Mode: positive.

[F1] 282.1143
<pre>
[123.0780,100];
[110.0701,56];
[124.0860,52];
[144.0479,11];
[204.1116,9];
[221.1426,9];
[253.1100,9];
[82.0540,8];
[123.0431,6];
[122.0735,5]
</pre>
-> Fragments with one fitting formula: 110.0701 C5H8N3+. Often a marker: 110.0701 (histidine immonium); isomers are possible. Observed at 0.4 min.

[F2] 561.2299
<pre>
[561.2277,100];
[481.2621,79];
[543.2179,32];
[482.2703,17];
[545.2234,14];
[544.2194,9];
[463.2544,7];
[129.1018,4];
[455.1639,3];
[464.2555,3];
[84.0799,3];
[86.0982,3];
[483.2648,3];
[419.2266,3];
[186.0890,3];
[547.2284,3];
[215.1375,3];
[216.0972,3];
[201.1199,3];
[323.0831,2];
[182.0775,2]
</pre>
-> Neutral losses: H2O to 543.2179, HPO3 to 481.2621. Observed at 2.8 min.

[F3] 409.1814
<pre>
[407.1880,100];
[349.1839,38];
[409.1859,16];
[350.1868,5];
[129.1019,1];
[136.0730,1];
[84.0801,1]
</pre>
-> Ion formula probably C16H34KO9+. This ion alone may not settle the call. Much of the strong signal is not assigned to this ion. Observed at 2.9 min.

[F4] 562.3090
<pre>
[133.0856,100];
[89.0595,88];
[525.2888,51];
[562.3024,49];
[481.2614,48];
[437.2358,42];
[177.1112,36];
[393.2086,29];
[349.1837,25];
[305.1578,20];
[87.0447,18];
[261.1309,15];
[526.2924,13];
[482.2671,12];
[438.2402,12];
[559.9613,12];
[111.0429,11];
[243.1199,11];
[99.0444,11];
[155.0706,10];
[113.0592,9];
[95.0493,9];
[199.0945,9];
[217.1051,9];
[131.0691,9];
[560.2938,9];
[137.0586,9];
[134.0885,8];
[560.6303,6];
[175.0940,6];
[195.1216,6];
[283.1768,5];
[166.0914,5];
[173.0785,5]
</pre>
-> Fragments with one fitting formula: 155.0706 C8H11O3+, 133.0856 C6H13O3+, 99.0444 C5H7O2+, 95.0493 C6H7O+, 89.0595 C4H9O2+. Often a marker: 133.0856 (polyethylene glycol unit), 89.0595 (polyethylene glycol unit); isomers are possible. Observed at 4.2 min.

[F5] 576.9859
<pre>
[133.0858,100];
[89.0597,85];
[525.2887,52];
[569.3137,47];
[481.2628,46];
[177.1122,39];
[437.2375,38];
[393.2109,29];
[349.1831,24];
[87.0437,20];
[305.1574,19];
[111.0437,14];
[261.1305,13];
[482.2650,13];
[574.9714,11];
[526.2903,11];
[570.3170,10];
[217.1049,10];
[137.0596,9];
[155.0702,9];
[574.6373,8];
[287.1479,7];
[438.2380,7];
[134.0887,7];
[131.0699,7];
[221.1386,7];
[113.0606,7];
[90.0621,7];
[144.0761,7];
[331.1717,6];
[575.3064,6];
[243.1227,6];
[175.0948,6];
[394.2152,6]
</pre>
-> Fragments with one fitting formula: 155.0702 C8H11O3+, 144.0761 C5H10N3O2+, 133.0858 C6H13O3+, 131.0699 C6H11O3+, 111.0437 C6H7O2+, 89.0597 C4H9O2+, 87.0437 C4H7O2+. Often a marker: 133.0858 (polyethylene glycol unit), 89.0597 (polyethylene glycol unit); isomers are possible. Observed at 4.2 min.

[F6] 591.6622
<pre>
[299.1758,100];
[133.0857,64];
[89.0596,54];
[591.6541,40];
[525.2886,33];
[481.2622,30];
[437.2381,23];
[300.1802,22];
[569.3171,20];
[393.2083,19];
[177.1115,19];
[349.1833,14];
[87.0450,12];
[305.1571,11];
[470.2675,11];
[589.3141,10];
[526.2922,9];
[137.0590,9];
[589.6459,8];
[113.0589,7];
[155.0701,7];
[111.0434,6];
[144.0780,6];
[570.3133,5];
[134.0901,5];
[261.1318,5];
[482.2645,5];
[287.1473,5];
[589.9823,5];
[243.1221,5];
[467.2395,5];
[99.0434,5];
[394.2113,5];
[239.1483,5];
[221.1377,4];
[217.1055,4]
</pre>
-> Fragments with one fitting formula: 155.0701 C8H11O3+, 133.0857 C6H13O3+, 89.0596 C4H9O2+. Often a marker: 133.0857 (polyethylene glycol unit), 89.0596 (polyethylene glycol unit); isomers are possible. Observed at 4.3 min.

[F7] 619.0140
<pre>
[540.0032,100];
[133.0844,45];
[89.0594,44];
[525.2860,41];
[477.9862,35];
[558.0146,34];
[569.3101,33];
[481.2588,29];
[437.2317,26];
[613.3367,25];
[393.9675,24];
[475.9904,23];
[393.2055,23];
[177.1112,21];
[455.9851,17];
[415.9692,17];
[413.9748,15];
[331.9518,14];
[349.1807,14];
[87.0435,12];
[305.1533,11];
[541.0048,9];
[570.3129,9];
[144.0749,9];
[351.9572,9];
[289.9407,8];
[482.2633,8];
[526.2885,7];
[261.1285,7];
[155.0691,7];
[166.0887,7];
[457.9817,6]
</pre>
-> Reads as inorganic or metal-containing ion. A better scan would help confirm this. (p = 0.78). Observed at 4.3 min.

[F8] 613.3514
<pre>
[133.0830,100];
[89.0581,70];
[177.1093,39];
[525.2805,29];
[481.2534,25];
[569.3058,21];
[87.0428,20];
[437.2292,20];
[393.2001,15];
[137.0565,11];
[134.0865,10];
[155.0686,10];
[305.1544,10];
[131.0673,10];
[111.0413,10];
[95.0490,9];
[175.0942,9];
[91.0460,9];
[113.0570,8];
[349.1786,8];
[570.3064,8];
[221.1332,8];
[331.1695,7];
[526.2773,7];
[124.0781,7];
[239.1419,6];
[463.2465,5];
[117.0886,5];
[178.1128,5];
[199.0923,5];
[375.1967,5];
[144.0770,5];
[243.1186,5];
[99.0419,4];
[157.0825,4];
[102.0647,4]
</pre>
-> Ion formula probably C32H49N6O4S+. This ion alone may not settle the call. (p = 0.51). Observed at 4.3 min.

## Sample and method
Sample origin: Homo sapiens
Mass spectrometer: maXis
Preparation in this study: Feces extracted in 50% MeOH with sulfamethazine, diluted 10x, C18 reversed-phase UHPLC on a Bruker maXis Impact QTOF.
Method: C18 RP-UHPLC, Bruker maXis Impact
Treatment: with buffer
Material: feces
Extract: 50% methanol
Clinical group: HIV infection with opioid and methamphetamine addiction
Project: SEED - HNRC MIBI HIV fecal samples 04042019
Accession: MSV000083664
